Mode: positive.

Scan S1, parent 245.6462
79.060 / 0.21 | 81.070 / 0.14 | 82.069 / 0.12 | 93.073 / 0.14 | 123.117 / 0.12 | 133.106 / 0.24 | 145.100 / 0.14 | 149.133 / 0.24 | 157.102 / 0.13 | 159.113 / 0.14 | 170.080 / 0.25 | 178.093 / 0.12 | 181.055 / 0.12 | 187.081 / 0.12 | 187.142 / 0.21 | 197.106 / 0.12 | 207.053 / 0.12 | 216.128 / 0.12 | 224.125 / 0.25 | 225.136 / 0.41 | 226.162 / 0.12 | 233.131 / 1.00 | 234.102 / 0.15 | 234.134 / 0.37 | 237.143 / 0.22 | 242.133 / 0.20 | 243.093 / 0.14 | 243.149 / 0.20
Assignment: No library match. Formula: undetermined. RT 6.5 min.

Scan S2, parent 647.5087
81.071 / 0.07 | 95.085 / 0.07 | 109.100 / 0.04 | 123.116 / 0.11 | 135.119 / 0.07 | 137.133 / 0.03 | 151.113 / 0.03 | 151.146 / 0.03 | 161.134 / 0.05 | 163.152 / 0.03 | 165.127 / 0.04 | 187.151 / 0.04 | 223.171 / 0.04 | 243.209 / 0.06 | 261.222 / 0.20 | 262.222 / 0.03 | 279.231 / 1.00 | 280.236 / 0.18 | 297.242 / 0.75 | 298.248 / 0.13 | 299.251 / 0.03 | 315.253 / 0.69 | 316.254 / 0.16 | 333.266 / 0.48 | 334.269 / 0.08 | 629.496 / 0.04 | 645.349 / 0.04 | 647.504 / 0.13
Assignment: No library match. Formula: undetermined. By mass alone: 123.116 C9H15+, 95.085 C7H11+. RT 6.5 min.

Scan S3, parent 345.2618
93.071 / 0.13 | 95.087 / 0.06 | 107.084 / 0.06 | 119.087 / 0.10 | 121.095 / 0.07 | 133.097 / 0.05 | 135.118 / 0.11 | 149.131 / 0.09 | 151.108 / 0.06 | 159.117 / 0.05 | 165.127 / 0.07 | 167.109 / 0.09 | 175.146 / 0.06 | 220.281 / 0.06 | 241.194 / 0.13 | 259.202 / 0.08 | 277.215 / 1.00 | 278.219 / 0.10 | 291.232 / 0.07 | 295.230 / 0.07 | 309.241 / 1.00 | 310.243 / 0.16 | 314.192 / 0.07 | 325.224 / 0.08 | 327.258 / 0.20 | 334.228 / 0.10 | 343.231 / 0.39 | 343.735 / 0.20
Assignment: The ion is C19H37O5+. This scan alone may not settle the call. RT 6.5 min.

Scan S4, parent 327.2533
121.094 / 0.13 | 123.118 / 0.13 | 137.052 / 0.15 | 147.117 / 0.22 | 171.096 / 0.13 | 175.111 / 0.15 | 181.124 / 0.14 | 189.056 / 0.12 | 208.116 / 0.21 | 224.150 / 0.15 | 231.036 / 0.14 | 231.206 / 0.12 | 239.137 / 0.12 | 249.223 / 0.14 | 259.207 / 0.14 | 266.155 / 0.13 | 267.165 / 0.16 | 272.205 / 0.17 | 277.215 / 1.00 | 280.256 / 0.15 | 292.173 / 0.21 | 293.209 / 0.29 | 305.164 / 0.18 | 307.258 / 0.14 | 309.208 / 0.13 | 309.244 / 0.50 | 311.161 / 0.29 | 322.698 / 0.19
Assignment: The ion is C19H35O4+. Some main peaks are unassigned, so the spectrum may be mixed. RT 6.5 min.

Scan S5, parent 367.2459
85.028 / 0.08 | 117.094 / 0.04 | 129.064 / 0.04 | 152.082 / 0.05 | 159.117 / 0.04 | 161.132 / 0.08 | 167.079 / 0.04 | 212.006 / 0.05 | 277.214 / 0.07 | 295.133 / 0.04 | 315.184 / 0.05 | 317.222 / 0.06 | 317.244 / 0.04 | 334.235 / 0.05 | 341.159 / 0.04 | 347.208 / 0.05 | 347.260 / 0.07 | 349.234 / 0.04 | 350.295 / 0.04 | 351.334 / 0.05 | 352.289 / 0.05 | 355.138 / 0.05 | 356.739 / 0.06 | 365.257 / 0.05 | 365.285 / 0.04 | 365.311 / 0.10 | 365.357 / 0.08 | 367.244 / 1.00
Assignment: The ion is C19H36NaO5+. Another ion of the same compound would help confirm this. RT 6.6 min.

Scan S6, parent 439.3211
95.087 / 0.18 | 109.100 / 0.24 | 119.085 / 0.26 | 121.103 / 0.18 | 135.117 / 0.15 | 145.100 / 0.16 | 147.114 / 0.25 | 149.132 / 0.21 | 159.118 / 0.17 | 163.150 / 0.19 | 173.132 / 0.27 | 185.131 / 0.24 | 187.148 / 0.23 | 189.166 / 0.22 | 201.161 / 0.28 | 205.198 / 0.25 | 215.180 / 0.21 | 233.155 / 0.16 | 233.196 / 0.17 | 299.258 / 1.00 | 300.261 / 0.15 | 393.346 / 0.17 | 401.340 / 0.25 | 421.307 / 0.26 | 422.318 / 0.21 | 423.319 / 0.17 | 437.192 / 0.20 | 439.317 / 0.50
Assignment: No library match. Formula candidates: C29H43O3+, score 0.50. By mass alone: 135.117 C10H15+, 119.085 C9H11+. RT 6.6 min.

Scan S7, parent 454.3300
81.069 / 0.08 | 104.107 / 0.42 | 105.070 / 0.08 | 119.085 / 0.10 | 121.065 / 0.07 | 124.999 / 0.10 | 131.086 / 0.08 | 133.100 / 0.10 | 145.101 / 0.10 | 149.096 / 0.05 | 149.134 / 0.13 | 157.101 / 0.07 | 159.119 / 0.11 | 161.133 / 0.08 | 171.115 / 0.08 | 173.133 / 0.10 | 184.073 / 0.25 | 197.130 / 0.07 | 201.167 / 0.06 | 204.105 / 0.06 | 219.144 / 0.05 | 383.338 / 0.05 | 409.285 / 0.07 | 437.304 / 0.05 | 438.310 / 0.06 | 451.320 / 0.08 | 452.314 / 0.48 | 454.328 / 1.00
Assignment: The ion is C22H49NO6P+. This scan alone may not settle the call. RT 6.6 min.
Annotated peaks: 454.328 C22H49NO6P+ (precursor); 437.304 C22H46O6P+ loss of NH3; 197.130 C8H22O3P+; 184.073 C5H15NO4P+; 173.133 C13H17+; 161.133 C12H17+; 157.101 C12H13+; 149.096 C10H13O+; 145.101 C11H13+; 133.100 C10H13+; 131.086 C10H11+; 124.999 C2H6O4P+; 121.065 C8H9O+; 119.085 C9H11+; 105.070 C8H9+; 104.107 C5H14NO+; 81.069 C6H9+

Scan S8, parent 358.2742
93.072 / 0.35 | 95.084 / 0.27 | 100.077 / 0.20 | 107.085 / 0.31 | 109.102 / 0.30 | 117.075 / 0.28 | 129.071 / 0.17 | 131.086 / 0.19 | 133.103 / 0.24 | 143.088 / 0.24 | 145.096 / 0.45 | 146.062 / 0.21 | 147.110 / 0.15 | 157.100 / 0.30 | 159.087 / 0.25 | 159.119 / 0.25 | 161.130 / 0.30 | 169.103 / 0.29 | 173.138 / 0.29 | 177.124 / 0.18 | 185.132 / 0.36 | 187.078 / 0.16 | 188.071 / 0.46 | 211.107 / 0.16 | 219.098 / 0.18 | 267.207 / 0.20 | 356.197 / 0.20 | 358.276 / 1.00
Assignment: Tentative composition C23H36NO2+. Some main peaks are unassigned, so the spectrum may be mixed. RT 6.7 min.

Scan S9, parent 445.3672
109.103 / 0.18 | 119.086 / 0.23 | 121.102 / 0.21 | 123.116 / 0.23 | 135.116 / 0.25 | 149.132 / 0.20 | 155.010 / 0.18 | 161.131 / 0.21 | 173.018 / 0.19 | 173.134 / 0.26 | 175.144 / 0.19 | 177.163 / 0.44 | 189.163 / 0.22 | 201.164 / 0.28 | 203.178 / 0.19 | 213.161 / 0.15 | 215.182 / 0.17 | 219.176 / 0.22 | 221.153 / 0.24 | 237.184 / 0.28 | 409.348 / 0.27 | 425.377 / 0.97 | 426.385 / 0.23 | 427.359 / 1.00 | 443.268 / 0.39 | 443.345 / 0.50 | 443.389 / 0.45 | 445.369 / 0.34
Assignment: The ion is C29H49O3+. RT 6.8 min.

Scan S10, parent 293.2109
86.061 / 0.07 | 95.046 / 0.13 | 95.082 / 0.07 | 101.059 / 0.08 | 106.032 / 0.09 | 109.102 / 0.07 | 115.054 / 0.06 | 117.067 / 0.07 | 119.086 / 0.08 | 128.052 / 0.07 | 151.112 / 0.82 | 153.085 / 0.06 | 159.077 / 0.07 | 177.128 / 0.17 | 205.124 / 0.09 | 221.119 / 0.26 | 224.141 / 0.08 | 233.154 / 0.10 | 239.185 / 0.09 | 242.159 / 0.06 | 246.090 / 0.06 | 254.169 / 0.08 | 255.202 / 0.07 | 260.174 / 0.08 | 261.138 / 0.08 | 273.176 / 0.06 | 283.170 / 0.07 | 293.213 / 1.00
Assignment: Tentative composition C18H29O3+. RT 6.8 min.
Annotated peaks: 293.213 C18H29O3+ (precursor); 233.154 C15H21O2+ loss of C3H8O; 177.128 C12H17O+; 151.112 C10H15O+; 119.086 C9H11+; 115.054 C9H7+; 109.102 C8H13+; 101.059 C5H9O2+
Structure candidates for C18H28O3 [M+H]+, most likely first: Mueggelone, CCC=CCC1OC1C=CC1CCCCCCCC(=O)O1 15%; 12,13(S)-EOTrE, CCC=CCC1OC1=CC=CCCCCCCCC(=O)O 5%; other 80%

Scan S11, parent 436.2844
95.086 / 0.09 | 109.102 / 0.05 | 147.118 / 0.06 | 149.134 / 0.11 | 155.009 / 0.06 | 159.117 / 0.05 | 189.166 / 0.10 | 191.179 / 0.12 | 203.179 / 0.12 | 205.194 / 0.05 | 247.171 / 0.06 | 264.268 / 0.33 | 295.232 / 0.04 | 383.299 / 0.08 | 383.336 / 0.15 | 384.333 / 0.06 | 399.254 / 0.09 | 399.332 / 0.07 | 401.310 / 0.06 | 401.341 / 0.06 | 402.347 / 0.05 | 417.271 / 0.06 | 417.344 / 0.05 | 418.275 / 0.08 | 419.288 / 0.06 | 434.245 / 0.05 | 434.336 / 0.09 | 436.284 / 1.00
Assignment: Tentative composition C28H38NO3+. RT 6.8 min.

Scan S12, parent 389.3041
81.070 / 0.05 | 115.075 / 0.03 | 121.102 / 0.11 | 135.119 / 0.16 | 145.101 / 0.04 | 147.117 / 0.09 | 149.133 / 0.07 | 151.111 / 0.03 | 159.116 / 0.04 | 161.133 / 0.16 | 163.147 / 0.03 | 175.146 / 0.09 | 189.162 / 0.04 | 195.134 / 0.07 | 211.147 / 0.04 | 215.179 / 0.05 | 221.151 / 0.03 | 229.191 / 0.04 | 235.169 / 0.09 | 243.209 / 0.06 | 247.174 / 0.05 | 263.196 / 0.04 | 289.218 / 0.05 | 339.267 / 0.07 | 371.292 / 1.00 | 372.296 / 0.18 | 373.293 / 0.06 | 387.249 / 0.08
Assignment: Tentative composition C25H41O3+. This scan alone may not settle the call. RT 6.9 min.

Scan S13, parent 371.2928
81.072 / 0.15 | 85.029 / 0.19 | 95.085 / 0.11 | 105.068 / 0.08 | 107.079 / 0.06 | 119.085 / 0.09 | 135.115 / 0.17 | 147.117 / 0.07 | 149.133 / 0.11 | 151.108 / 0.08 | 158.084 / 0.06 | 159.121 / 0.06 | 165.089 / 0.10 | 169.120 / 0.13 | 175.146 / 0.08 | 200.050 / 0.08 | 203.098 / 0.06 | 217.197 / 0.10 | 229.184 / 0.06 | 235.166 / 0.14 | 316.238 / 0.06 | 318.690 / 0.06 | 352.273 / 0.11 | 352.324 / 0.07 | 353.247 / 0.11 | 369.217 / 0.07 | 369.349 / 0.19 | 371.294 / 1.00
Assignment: Tentative composition C25H39O2+. Another ion of the same compound would help confirm this. RT 6.9 min.

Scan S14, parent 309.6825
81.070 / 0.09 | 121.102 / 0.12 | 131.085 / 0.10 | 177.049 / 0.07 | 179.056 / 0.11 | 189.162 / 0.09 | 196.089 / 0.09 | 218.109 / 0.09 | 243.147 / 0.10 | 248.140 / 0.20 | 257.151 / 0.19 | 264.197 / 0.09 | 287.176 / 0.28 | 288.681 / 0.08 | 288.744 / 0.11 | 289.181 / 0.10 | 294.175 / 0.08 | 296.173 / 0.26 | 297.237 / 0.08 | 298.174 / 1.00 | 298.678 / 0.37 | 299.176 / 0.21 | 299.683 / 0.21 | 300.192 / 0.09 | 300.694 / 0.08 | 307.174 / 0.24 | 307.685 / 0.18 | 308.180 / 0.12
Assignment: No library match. Formula: undetermined. By mass alone: 81.070 C6H9+. RT 6.9 min.

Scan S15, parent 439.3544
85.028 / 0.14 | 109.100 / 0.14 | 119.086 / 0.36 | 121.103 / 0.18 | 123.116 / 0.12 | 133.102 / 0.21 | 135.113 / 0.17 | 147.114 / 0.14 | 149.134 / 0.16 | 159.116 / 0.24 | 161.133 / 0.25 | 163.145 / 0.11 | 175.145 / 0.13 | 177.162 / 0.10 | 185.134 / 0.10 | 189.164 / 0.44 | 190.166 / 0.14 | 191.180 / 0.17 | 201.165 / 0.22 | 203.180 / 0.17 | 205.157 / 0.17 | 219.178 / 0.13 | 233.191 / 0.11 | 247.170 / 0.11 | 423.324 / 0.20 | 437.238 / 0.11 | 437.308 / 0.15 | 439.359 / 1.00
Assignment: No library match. Formula: undetermined. By mass alone: 161.133 C12H17+, 135.113 C5H15N2O2+, 123.116 C9H15+, 119.086 C9H11+, 85.028 C4H5O2+. RT 7.0 min.

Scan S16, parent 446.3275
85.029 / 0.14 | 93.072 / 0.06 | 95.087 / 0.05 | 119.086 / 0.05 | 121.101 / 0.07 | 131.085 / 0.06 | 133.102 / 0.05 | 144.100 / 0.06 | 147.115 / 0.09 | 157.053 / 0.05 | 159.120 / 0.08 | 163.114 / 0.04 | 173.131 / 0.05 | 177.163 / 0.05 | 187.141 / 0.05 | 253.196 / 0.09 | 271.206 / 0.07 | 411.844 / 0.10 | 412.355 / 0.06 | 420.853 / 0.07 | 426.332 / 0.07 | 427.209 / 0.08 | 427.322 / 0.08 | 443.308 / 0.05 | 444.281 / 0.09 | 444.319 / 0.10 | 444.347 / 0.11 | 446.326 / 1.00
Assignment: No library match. Formula: undetermined. By mass alone: 131.085 C10H11+, 121.101 C9H13+, 85.029 C4H5O2+. RT 7.0 min.

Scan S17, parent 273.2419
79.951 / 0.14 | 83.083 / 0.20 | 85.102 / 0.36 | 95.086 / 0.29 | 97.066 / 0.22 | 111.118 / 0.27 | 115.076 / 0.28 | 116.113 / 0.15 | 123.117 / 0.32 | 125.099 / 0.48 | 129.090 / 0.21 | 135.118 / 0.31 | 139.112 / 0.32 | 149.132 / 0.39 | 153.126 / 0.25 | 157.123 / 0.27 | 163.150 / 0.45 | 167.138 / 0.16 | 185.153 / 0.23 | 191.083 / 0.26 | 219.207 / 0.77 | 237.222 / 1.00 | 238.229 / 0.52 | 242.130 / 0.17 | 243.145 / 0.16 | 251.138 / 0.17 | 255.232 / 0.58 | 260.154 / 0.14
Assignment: The ion is C16H33O3+. RT 7.0 min.

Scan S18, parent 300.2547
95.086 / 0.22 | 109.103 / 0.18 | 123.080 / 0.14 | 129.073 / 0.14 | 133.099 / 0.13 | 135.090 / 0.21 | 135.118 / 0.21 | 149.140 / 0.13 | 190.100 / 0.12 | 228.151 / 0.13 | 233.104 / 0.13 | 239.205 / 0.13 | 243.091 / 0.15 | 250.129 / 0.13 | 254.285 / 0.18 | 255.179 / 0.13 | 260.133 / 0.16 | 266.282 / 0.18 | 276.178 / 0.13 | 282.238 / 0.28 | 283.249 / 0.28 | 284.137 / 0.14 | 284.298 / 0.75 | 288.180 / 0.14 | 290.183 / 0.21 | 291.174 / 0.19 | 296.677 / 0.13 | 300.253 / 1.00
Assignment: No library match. Formula: undetermined. By mass alone: 95.086 C7H11+. RT 7.0 min.

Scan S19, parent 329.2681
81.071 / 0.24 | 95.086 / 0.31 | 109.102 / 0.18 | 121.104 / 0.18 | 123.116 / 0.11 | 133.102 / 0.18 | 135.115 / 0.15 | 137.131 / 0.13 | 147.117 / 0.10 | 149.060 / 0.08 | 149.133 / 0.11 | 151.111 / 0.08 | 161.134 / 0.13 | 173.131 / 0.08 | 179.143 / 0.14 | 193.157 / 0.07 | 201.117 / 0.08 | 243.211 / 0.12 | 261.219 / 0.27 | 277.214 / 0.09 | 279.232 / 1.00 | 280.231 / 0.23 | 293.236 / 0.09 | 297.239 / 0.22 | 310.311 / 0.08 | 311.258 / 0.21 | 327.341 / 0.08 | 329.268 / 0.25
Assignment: Tentative composition C19H37O4+. Another ion of the same compound would help confirm this. RT 7.1 min.
Annotated peaks: 329.268 C19H37O4+ (precursor); 311.258 C19H35O3+ loss of H2O; 279.232 C18H31O2+ loss of CH6O2; 243.211 C18H27+ loss of CH10O4; 179.143 C12H19O+; 149.133 C11H17+; 147.117 C11H15+; 133.102 C10H13+; 123.116 C9H15+; 109.102 C8H13+; 95.086 C7H11+; 81.071 C6H9+

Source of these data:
Source: Mus musculus
MS platform: Bruker impact HD (Q-TOF)
Preparation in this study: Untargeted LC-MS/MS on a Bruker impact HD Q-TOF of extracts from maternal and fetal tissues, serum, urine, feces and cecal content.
Time: embryonic day 17.5
Material: cecum
Data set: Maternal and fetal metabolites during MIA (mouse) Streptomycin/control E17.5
